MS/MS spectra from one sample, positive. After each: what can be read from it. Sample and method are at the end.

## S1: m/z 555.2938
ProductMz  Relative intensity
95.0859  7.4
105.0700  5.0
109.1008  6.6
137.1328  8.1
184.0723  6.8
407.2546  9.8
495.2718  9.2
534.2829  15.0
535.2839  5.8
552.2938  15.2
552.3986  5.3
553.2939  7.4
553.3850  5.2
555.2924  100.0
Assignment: Losses from the precursor: C2H4O2 to 495.2718. By mass alone: 109.1008 C8H13+, 105.0700 C8H9+, 95.0859 C7H11+. Observed at 13.7 min.

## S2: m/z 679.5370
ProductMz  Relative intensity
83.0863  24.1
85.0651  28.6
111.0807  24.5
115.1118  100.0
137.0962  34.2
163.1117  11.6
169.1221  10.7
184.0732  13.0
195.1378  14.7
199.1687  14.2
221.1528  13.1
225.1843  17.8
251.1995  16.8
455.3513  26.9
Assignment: Ion C37H75O10+, likely [M+H]+ of C37H74O10; structure open. Estimated probability 0.77. Observed at 13.7 min.
Possible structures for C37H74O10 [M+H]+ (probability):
- 4,6,8,10,12,14,16,18,20,22-decamethoxyheptacos-1-ene, C=CCC(CC(CC(CC(CC(CC(CC(CC(CC(CC(CCCCC)OC)OC)OC)OC)OC)OC)OC)OC)OC)OC 0.44
- none of these 0.56
Peaks:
- 83.0863: C6H11+
- 85.0651: C5H9O+
- 111.0807: C7H11O+
- 115.1118: C7H15O+
- 137.0962: C9H13O+
- 163.1117: C11H15O+
- 169.1221: C10H17O2+
- 195.1378: C12H19O2+
- 199.1687: C12H23O2+
- 221.1528: C14H21O2+
- 225.1843: C14H25O2+
- 251.1995: C16H27O2+

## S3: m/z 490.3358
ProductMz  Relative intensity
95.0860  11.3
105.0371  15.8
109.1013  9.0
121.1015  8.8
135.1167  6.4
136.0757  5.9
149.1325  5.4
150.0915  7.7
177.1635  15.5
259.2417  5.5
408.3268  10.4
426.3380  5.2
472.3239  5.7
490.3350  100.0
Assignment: Ion formula probably C29H48NO3S+. Estimated probability 0.83. Observed at 13.7 min.
Peaks:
- 95.0860: C7H11+
- 105.0371: C4H9OS+
- 109.1013: C8H13+
- 136.0757: C8H10NO+
- 149.1325: C11H17+
- 150.0915: C9H12NO+
- 177.1635: C13H21+
- 259.2417: C19H31+
- 472.3239: C29H46NO2S+ (H2O lost)
- 490.3350: C29H48NO3S+ (precursor)

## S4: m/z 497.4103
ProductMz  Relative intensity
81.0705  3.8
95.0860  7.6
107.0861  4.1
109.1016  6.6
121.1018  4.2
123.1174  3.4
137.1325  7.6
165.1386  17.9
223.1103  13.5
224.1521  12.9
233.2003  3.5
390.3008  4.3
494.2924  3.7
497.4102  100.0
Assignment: Ranked ion formulas (unconfirmed): C32H53N2O2+ 0.51. If right, neutral C32H52N2O2, [M+H]+. Under C32H53N2O2+: assigned ions: 233.2003 C15H25N2+, 223.1103 C16H15O+, 165.1386 C10H17N2+, 109.1016 C8H13+, 107.0861 C8H11+, 95.0860 C7H11+, 81.0705 C6H9+. Observed at 13.8 min.

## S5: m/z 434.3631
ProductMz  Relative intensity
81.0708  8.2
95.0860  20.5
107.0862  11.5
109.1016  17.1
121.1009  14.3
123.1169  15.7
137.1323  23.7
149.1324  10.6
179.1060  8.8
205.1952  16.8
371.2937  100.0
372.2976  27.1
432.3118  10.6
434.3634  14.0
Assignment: Ion C27H48NO3+, likely [M+NH4]+ of C27H44O3; structure open. Estimated probability 0.84. Observed at 13.8 min.
Peaks:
- 81.0708: C6H9+
- 95.0860: C7H11+
- 107.0862: C8H11+
- 109.1016: C8H13+
- 149.1324: C11H17+
- 179.1060: C11H15O2+
- 205.1952: C15H25+
- 371.2937: C25H39O2+ (C2H9NO lost)
- 434.3634: C27H48NO3+ (precursor)

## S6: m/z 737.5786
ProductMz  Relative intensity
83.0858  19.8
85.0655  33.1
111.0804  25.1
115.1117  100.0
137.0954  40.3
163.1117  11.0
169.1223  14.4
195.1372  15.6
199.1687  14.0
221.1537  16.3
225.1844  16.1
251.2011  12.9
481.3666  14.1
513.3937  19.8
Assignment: By mass alone: 85.0655 C5H9O+, 83.0858 C6H11+. Ranked ion formulas (unconfirmed): C39H82N2O8P+ 0.10. Observed at 14.0 min.

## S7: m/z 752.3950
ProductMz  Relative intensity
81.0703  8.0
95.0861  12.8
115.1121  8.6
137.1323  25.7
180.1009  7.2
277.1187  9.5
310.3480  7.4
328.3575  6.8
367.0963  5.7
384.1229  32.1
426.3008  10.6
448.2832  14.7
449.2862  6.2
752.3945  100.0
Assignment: By mass alone: 95.0861 C7H11+, 81.0703 C6H9+. Ranked ion formulas (unconfirmed): C37H58N3O13+ 0.12. Observed at 14.0 min.

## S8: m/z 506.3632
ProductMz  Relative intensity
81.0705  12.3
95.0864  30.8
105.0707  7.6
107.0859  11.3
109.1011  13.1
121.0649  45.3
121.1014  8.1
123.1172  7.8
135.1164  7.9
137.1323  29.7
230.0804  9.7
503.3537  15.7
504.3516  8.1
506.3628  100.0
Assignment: Ion formula probably C33H48NO3+. Estimated probability 0.80. Observed at 14.0 min.
Peaks:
- 81.0705: C6H9+
- 95.0864: C7H11+
- 105.0707: C8H9+
- 107.0859: C8H11+
- 109.1011: C8H13+
- 121.0649: C8H9O+
- 230.0804: C13H12NO3+
- 506.3628: C33H48NO3+ (precursor)

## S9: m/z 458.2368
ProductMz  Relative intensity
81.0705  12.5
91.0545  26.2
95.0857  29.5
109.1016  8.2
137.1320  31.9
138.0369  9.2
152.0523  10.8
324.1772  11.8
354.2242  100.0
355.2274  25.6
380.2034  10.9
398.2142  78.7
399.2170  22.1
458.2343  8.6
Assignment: Ion formula probably C26H36NO4S+. Estimated probability 0.56. Observed at 14.1 min.
Peaks:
- 81.0705: C6H9+
- 91.0545: C7H7+
- 95.0857: C7H11+
- 109.1016: C8H13+
- 138.0369: C7H8NS+
- 152.0523: C8H10NS+
- 324.1772: C21H26NS+
- 380.2034: C24H30NOS+ (C2H6O3 lost)
- 398.2142: C24H32NO2S+ (C2H4O2 lost)
- 458.2343: C26H36NO4S+ (precursor)

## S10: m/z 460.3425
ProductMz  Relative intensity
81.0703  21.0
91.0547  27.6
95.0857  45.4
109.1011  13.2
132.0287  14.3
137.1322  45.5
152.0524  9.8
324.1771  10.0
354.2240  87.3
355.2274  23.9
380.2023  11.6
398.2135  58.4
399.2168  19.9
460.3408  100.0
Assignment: Ion formula probably C28H46NO4+. This scan alone may not settle the call. Observed at 14.1 min.

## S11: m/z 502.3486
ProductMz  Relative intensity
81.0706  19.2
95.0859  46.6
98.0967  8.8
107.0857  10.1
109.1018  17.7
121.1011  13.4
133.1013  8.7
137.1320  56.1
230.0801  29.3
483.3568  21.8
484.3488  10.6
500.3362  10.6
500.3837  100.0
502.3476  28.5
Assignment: By mass alone: 133.1013 C10H13+, 109.1018 C8H13+, 107.0857 C8H11+, 98.0967 C6H12N+, 95.0859 C7H11+, 81.0706 C6H9+. Observed at 14.1 min.

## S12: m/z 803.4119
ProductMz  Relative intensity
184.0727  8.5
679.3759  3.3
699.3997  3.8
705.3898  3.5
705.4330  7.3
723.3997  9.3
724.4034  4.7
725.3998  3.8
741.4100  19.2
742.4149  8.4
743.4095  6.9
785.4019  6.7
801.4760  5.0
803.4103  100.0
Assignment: Losses from the precursor: H2O to 785.4019, H3PO4 to 705.4330. Observed at 14.1 min.

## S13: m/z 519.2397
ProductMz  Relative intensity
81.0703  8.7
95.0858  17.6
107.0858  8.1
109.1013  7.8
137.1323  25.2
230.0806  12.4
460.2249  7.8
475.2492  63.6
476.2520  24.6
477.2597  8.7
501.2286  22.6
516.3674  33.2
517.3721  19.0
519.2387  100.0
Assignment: Losses from the precursor: H2O to 501.2286, CO2 to 475.2492. By mass alone: 109.1013 C8H13+, 107.0858 C8H11+, 95.0858 C7H11+, 81.0703 C6H9+. Observed at 14.1 min.

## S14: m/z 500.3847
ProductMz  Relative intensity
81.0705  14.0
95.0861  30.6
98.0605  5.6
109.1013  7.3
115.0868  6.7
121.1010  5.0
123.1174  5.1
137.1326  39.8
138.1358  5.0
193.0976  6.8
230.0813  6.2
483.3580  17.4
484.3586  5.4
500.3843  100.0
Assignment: Ion C30H50N3O3+, likely [M+H]+ of C30H49N3O3; structure open. Estimated probability 0.84. Observed at 14.2 min.
Peaks:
- 81.0705: C6H9+
- 95.0861: C7H11+
- 98.0605: C5H8NO+
- 109.1013: C8H13+
- 115.0868: C5H11N2O+
- 193.0976: C10H13N2O2+
- 230.0813: C13H12NO3+
- 483.3580: C30H47N2O3+ (NH3 lost)
- 500.3843: C30H50N3O3+ (precursor)

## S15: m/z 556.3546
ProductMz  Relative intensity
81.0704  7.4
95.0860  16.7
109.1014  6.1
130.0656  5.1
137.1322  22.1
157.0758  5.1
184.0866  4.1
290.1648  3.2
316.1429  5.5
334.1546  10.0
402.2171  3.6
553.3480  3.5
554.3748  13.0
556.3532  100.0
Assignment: By mass alone: 130.0656 C9H8N+, 109.1014 C8H13+, 95.0860 C7H11+, 81.0704 C6H9+. Observed at 14.2 min.

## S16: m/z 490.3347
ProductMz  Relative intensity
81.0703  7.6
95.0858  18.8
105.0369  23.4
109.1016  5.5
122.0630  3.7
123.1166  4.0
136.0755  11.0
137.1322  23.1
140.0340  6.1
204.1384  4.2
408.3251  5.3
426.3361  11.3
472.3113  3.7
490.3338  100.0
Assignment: Ion formula probably C29H48NO3S+. Estimated probability 0.84. Observed at 14.3 min.
Peaks:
- 81.0703: C6H9+
- 95.0858: C7H11+
- 105.0369: C4H9OS+
- 109.1016: C8H13+
- 122.0630: C4H12NOS+
- 136.0755: C8H10NO+
- 140.0340: C6H6NO3+
- 204.1384: C13H18NO+
- 408.3251: C28H42NO+ (CH6O2S lost)
- 490.3338: C29H48NO3S+ (precursor)

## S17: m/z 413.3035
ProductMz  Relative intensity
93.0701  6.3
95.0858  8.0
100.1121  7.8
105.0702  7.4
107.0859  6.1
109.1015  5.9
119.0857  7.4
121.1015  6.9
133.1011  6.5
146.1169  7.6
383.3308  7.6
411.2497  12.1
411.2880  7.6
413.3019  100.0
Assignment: Composition C27H41O3+; not identified further. This scan alone may not settle the call. Estimated probability 0.95. Observed at 14.3 min.
Peaks:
- 93.0701: C7H9+
- 95.0858: C7H11+
- 105.0702: C8H9+
- 107.0859: C8H11+
- 109.1015: C8H13+
- 119.0857: C9H11+
- 133.1011: C10H13+
- 413.3019: C27H41O3+ (precursor)

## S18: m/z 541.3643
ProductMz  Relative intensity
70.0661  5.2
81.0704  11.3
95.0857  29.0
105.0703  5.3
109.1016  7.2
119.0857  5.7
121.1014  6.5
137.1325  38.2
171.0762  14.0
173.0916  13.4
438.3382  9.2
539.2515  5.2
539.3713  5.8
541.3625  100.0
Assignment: Ion formula probably C32H49N2O5+. Estimated probability 0.56. Observed at 14.4 min.
Peaks:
- 70.0661: C4H8N+
- 81.0704: C6H9+
- 95.0857: C7H11+
- 105.0703: C8H9+
- 109.1016: C8H13+
- 119.0857: C9H11+
- 171.0762: C7H11N2O3+
- 173.0916: C7H13N2O3+
- 438.3382: C29H44NO2+
- 541.3625: C32H49N2O5+ (precursor)

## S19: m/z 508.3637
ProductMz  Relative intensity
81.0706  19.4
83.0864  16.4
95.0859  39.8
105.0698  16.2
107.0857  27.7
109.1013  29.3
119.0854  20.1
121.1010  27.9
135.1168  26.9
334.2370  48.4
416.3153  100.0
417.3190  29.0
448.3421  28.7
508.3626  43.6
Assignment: Ion C29H50NO6+, likely [M+H]+ of C29H49NO6; structure open. Estimated probability 0.86. Observed at 14.4 min.
Peaks:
- 81.0706: C6H9+
- 83.0864: C6H11+
- 95.0859: C7H11+
- 105.0698: C8H9+
- 107.0857: C8H11+
- 109.1013: C8H13+
- 119.0854: C9H11+
- 334.2370: C20H32NO3+
- 416.3153: C26H42NO3+ (C3H8O3 lost)
- 448.3421: C27H46NO4+ (C2H4O2 lost)
- 508.3626: C29H50NO6+ (precursor)

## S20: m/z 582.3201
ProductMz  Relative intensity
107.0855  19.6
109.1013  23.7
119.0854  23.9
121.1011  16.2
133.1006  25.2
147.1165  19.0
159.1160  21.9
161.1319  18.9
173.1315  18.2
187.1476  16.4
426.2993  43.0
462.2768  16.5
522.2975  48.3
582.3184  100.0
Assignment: Ion formula probably C30H49NO8P+. Estimated probability 0.56. Observed at 14.4 min.
Peaks:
- 107.0855: C8H11+
- 109.1013: C8H13+
- 119.0854: C9H11+
- 133.1006: C10H13+
- 147.1165: C11H15+
- 159.1160: C12H15+
- 161.1319: C12H17+
- 173.1315: C13H17+
- 187.1476: C14H19+
- 462.2768: C26H41NO4P+
- 522.2975: C28H45NO6P+ (C2H4O2 lost)
- 582.3184: C30H49NO8P+ (precursor)

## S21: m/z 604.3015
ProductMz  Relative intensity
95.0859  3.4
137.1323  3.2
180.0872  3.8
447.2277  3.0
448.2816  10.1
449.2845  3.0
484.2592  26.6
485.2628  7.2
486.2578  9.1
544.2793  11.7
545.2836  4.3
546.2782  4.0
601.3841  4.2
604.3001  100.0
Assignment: Losses from the precursor: C2H4O2 to 544.2793. By mass alone: 95.0859 C7H11+. Observed at 14.4 min.

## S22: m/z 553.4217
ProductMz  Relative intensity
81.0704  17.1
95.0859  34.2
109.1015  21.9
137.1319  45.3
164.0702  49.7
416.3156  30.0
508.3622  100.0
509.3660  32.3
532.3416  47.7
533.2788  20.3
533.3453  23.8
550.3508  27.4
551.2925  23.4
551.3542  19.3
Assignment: Losses from the precursor: C2H7N to 508.3622. By mass alone: 109.1015 C8H13+, 95.0859 C7H11+, 81.0704 C6H9+. Observed at 14.5 min.

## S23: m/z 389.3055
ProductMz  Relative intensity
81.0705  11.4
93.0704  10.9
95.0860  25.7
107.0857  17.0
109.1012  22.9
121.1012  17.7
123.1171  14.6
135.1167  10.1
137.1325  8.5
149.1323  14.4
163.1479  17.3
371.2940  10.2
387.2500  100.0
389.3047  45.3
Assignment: Composition C25H41O3+; not identified further. Estimated probability 1.00. Observed at 14.5 min.
Peaks:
- 81.0705: C6H9+
- 93.0704: C7H9+
- 95.0860: C7H11+
- 107.0857: C8H11+
- 109.1012: C8H13+
- 149.1323: C11H17+
- 163.1479: C12H19+
- 371.2940: C25H39O2+ (H2O lost)
- 389.3047: C25H41O3+ (precursor)

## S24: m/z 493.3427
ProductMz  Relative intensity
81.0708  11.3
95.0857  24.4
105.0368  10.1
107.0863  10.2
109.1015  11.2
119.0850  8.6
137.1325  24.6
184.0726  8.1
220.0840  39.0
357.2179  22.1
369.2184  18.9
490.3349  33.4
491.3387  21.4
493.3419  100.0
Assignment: By mass alone: 119.0850 C9H11+, 109.1015 C8H13+, 107.0863 C8H11+, 95.0857 C7H11+, 81.0708 C6H9+. Observed at 14.5 min.

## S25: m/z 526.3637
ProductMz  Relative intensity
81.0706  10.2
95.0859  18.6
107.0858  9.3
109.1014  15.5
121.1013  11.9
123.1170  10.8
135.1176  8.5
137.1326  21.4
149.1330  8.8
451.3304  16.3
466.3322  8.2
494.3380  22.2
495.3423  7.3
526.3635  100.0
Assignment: Ion formula probably C31H48N3O4+. Estimated probability 0.53. Observed at 14.6 min.
Peaks:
- 81.0706: C6H9+
- 95.0859: C7H11+
- 107.0858: C8H11+
- 109.1014: C8H13+
- 149.1330: C11H17+
- 451.3304: C29H43N2O2+ (C2H5NO2 lost)
- 466.3322: C30H44NO3+ (CH4N2O lost)
- 494.3380: C30H44N3O3+ (CH4O lost)
- 526.3635: C31H48N3O4+ (precursor)

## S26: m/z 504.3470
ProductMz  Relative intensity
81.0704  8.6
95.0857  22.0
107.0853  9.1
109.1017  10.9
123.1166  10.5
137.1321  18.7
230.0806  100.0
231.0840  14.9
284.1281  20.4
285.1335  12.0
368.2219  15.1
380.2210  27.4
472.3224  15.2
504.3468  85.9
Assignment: Losses from the precursor: CH4O to 472.3224. By mass alone: 109.1017 C8H13+, 107.0853 C8H11+, 95.0857 C7H11+, 81.0704 C6H9+. Ranked ion formulas (unconfirmed): C33H46NO3+ 0.34. Observed at 14.6 min.

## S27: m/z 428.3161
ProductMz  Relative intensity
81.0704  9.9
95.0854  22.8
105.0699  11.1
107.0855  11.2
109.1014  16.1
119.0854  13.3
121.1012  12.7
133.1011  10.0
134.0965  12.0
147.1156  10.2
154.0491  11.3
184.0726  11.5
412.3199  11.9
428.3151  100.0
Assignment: Ranked ion formulas (unconfirmed): C27H42NO3+ 0.75. If right, neutral C27H41NO3, [M+H]+. Under C27H42NO3+: peaks explained: 154.0491 C7H8NO3+, 147.1156 C11H15+, 134.0965 C9H12N+, 133.1011 C10H13+, 119.0854 C9H11+, 109.1014 C8H13+, 107.0855 C8H11+, 105.0699 C8H9+, 95.0854 C7H11+, 81.0704 C6H9+. Observed at 14.6 min.

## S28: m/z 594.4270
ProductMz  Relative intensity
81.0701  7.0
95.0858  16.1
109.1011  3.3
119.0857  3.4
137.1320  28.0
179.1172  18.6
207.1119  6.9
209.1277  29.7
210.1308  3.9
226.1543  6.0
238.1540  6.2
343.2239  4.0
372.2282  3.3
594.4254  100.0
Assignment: Ion formula probably C36H56N3O4+. Estimated probability 0.84. Observed at 14.7 min.
Peaks:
- 81.0701: C6H9+
- 95.0858: C7H11+
- 109.1011: C8H13+
- 119.0857: C9H11+
- 179.1172: C10H15N2O+
- 207.1119: C11H15N2O2+
- 209.1277: C11H17N2O2+
- 226.1543: C11H20N3O2+
- 238.1540: C12H20N3O2+
- 343.2239: C22H31O3+
- 372.2282: C21H30N3O3+
- 594.4254: C36H56N3O4+ (precursor)

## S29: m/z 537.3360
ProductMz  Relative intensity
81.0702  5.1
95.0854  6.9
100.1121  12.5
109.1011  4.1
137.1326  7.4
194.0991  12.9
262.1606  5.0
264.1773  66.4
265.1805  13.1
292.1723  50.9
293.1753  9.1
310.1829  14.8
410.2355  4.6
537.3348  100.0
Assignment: By mass alone: 109.1011 C8H13+, 100.1121 C6H14N+, 95.0854 C7H11+, 81.0702 C6H9+. Ranked ion formulas (unconfirmed): C29H49N2O5S+ 0.20. Observed at 14.7 min.

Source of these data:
Sample origin: Tethya (sponge)
Preparation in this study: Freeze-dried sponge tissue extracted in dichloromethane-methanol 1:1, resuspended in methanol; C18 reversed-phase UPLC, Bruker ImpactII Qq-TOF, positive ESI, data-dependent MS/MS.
Material: frozen sponge tissue
Method: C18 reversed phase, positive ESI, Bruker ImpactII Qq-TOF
Extract: dichloromethane-methanol (1:1)
Setting: Solomon Islands
Data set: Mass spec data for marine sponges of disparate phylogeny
